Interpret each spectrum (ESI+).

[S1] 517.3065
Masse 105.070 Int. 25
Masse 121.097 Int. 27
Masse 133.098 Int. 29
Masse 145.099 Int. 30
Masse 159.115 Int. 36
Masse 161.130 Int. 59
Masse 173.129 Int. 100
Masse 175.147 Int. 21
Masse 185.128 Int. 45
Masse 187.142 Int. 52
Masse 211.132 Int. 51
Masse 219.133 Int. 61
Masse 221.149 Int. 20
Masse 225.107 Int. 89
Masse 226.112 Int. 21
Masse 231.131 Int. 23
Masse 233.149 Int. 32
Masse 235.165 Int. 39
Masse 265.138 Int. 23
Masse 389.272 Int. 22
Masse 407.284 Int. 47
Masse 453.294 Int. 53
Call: By mass alone: 121.097 C4H13N2O2+, 105.070 C8H9+. No confident formula. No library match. Retention 5.1 min.

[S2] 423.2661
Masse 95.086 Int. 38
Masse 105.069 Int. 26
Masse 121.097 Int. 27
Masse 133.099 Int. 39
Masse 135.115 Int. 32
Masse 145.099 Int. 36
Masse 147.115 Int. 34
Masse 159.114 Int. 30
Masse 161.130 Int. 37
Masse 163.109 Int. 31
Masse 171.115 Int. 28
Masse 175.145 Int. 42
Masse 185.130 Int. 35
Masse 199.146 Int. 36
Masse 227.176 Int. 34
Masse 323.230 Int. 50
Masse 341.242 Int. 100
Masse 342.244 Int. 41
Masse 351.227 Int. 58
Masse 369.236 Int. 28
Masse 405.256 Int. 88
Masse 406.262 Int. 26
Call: Mass differences fit H2O to 405.256, 3 H2O to 369.236. By mass alone: 121.097 C4H13N2O2+, 105.069 C8H9+, 95.086 C7H11+. No confident formula. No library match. Retention 5.1 min.

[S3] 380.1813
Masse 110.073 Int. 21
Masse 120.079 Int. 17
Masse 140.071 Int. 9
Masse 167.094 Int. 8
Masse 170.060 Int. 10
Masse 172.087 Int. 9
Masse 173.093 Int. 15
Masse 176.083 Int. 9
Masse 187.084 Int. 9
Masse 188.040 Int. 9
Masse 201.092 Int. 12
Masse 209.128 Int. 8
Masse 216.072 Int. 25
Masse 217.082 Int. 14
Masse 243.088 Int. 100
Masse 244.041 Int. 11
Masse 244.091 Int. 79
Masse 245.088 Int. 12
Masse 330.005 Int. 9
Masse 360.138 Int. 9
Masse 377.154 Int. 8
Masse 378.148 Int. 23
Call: By mass alone: 172.087 C10H10N3+, 140.071 C7H10NO2+. No confident formula. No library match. Retention 2.7 min.

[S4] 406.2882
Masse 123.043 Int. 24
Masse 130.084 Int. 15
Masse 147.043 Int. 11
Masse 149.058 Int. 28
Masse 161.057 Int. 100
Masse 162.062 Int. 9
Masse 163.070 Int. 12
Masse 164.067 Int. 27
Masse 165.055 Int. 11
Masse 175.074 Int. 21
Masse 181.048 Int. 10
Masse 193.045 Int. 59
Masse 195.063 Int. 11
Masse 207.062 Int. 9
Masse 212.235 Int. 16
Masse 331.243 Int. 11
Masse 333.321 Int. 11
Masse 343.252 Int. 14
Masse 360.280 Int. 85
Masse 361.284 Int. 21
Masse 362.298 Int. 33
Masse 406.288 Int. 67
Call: Mass differences fit CO2 to 362.298. No confident formula. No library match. Retention 6.1 min.

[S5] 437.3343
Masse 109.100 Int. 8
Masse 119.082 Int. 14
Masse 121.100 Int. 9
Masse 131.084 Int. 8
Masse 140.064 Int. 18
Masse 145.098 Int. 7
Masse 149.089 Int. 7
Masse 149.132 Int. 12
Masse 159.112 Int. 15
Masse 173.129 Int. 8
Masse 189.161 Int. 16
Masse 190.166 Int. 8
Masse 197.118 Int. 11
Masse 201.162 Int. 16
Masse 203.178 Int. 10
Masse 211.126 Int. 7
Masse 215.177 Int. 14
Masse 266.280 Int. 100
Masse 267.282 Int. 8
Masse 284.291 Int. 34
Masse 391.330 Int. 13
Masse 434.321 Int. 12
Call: Mass differences fit CH2O2 to 391.330. By mass alone: 149.132 C11H17+, 119.082 C4H11N2O2+. No confident formula. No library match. Retention 6.6 min.

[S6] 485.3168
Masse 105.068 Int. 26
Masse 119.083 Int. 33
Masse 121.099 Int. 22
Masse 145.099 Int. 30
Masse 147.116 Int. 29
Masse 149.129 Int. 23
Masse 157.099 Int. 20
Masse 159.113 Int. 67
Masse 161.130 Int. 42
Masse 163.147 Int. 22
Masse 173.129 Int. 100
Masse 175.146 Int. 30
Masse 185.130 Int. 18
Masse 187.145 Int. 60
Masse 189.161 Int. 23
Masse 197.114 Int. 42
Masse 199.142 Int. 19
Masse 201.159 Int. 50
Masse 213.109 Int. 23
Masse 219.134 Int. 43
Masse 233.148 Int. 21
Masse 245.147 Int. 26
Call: By mass alone: 159.113 C7H15N2O2+. No confident formula. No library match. Retention 5.0 min.

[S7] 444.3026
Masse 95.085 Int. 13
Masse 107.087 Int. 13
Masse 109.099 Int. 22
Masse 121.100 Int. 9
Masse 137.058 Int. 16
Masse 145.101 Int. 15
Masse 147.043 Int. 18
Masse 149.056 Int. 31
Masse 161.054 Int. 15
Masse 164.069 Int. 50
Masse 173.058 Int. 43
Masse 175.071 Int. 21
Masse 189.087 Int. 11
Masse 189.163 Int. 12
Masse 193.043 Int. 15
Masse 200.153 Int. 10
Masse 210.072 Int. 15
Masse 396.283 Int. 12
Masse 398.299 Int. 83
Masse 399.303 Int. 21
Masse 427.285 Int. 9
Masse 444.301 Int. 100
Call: Mass differences fit CH2O2 to 398.299. By mass alone: 145.101 C11H13+, 95.085 C7H11+. No confident formula. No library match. Retention 6.2 min.

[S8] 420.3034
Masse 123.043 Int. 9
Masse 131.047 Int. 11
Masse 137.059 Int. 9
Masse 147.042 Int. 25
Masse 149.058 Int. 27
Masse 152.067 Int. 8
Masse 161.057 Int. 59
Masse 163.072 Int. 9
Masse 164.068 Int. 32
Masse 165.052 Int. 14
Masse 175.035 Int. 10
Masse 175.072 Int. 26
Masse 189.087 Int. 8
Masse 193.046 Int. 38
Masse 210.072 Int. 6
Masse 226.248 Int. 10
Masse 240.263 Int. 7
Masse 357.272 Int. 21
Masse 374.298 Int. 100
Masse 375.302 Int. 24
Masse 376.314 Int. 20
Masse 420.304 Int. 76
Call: Mass differences fit CO2 to 376.314, CH2O2 to 374.298. No confident formula. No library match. Retention 6.4 min.

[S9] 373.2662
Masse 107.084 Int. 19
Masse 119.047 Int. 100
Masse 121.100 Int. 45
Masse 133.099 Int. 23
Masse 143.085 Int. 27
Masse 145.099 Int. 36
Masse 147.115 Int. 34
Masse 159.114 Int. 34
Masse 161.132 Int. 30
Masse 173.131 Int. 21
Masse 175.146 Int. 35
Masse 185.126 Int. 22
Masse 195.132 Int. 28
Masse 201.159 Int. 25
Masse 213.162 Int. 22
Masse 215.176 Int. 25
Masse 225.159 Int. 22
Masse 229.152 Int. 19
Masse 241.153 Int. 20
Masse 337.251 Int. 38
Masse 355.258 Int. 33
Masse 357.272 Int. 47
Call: By mass alone: 161.132 C12H17+. No confident formula. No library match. Retention 6.0 min.

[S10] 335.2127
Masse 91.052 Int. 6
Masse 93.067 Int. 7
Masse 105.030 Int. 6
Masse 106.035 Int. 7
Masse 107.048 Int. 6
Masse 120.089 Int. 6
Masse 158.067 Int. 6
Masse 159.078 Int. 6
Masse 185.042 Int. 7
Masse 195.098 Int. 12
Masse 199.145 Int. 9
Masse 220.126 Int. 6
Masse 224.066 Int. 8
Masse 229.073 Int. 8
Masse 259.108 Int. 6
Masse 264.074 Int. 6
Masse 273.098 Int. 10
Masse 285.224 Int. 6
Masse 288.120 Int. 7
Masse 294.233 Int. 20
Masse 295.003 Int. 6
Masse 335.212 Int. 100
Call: No confident formula. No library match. Retention 5.8 min.

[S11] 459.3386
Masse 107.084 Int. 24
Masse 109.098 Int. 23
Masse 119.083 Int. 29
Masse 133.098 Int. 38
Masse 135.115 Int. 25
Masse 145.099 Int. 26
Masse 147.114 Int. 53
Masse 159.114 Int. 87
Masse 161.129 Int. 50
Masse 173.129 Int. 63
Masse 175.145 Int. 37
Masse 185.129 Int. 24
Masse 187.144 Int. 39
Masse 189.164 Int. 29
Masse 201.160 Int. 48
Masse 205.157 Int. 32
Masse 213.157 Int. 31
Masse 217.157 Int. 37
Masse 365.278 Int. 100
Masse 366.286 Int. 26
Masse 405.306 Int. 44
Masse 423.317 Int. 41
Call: Mass differences fit 2 H2O to 423.317. No confident formula. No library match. Retention 6.4 min.

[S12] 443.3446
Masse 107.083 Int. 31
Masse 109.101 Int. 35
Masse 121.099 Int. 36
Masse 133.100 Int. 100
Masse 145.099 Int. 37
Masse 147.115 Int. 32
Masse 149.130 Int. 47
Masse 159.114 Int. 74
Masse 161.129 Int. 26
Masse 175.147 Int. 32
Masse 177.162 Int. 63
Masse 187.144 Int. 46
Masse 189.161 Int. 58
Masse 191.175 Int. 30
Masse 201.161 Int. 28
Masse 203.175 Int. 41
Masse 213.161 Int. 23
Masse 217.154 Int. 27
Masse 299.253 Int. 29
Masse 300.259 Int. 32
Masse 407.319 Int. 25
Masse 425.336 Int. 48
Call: By mass alone: 161.129 C7H17N2O2+, 109.101 C8H13+. No confident formula. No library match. Retention 6.1 min.

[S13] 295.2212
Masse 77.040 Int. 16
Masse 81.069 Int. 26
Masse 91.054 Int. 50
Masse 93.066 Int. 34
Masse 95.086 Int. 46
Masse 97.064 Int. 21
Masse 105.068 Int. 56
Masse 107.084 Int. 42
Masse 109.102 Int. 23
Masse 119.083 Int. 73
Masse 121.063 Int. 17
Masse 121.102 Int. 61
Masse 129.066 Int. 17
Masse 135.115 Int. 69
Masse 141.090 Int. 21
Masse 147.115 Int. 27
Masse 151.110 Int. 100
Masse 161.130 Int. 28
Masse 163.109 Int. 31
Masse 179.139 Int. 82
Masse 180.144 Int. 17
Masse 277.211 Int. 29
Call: Mass differences fit H2O to 277.211. By mass alone: 121.102 C9H13+, 109.102 C8H13+, 95.086 C7H11+, 91.054 C7H7+. Commonly read as 91.054 (benzyl or tropylium), though other structures fit. No confident formula. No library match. Retention 6.6 min.

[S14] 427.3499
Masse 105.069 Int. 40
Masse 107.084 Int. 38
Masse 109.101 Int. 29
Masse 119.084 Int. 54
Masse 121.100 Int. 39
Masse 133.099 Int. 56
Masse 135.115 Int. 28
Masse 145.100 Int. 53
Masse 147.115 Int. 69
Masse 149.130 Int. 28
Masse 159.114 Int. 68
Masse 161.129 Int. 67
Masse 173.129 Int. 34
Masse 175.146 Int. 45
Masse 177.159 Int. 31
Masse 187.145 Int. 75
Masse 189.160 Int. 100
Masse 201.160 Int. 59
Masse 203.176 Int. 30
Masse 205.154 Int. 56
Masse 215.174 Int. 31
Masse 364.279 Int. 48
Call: By mass alone: 173.129 C8H17N2O2+, 161.129 C7H17N2O2+, 109.101 C8H13+. No confident formula. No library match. Retention 6.7 min.

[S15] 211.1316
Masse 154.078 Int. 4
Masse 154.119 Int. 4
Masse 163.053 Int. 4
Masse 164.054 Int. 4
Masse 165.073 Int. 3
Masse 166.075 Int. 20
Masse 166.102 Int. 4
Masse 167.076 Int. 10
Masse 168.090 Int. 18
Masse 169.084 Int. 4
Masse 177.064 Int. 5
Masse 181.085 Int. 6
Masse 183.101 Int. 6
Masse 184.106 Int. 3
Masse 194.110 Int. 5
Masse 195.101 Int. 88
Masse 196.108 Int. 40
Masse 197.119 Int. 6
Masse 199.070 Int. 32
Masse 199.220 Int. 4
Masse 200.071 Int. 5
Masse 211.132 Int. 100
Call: Best ion formula, uncertain: C12H19O3+. May be an in-source fragment. Retention 4.8 min.

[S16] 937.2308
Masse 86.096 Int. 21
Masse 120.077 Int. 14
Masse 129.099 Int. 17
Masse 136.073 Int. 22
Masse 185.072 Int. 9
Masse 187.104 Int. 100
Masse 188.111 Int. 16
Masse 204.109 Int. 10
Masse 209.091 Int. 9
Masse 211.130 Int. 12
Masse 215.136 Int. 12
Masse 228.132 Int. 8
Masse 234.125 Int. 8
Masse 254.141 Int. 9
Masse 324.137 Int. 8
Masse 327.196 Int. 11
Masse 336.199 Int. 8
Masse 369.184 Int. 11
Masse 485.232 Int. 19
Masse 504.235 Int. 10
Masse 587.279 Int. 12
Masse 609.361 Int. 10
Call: By mass alone: 86.096 C5H12N+. Commonly read as 86.096 (leucine or isoleucine immonium), though other structures fit. No confident formula. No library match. Retention 5.9 min.

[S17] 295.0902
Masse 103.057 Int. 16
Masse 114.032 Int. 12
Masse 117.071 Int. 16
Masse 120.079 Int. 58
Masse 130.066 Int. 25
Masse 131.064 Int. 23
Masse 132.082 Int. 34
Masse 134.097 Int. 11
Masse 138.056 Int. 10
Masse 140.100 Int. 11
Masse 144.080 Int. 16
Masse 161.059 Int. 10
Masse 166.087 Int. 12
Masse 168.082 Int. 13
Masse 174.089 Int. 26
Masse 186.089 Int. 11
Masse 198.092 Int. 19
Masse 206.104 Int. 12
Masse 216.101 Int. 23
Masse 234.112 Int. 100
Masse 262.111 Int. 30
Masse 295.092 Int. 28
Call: By mass alone: 117.071 C9H9+. No confident formula. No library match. Retention 0.6 min.

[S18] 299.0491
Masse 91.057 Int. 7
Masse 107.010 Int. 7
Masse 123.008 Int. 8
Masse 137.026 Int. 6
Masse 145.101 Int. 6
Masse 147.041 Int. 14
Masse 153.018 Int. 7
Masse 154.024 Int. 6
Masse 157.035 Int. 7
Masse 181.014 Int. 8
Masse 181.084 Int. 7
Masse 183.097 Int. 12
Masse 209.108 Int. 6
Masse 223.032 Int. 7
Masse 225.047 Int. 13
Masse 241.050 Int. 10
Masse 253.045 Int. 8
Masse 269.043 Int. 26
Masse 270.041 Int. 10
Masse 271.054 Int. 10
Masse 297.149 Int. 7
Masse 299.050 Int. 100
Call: Mass differences fit CO to 271.054, CH2O2 to 253.045. No confident formula. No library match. Retention 5.0 min.

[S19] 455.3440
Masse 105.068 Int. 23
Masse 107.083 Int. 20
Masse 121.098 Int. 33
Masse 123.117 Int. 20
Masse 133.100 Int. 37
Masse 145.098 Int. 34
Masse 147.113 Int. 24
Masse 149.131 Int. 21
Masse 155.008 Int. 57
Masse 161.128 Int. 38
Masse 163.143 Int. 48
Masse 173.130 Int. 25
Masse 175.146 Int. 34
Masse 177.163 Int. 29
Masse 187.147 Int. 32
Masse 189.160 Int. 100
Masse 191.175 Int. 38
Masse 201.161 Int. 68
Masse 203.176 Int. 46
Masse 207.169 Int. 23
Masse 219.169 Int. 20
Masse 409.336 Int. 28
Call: By mass alone: 147.113 C6H15N2O2+, 145.098 C6H13N2O2+, 123.117 C9H15+. No confident formula. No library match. Retention 6.6 min.

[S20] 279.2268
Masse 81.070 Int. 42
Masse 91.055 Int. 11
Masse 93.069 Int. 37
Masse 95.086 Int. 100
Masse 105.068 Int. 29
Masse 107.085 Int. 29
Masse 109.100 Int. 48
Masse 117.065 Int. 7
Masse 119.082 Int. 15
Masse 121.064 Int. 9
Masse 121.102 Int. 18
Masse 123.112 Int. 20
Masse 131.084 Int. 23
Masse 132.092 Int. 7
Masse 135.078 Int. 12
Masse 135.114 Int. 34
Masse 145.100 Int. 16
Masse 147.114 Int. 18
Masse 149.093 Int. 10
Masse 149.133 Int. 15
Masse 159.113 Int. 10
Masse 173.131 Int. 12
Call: No confident formula. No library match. Retention 6.5 min.

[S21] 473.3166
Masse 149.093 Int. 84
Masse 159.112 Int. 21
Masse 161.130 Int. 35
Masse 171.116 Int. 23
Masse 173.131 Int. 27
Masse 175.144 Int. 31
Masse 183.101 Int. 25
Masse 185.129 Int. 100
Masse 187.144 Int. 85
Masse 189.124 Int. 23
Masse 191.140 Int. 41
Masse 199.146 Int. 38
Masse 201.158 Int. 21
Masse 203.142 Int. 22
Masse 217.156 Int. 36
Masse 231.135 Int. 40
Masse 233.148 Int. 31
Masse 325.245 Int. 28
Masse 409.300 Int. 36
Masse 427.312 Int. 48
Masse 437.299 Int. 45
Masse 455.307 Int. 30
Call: Mass differences fit H2O to 455.307, CH2O2 to 427.312, CH2O2 + H2O to 409.300. No confident formula. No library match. Retention 5.6 min.

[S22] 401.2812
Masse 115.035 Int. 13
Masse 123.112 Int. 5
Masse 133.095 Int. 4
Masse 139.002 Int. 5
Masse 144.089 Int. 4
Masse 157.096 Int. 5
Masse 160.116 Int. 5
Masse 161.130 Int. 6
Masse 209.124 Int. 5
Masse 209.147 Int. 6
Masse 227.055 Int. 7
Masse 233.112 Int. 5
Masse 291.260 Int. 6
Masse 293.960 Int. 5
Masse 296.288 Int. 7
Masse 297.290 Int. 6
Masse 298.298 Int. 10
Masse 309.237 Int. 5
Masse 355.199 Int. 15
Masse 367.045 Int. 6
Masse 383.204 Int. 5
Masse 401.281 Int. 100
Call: No confident formula. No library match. Retention 6.3 min.

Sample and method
Species: Mus musculus
Instrument: impact
Method: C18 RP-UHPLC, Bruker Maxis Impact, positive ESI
Health: healthy
Material: caecum tissue
Extract: methanol-water (1:1)
Study: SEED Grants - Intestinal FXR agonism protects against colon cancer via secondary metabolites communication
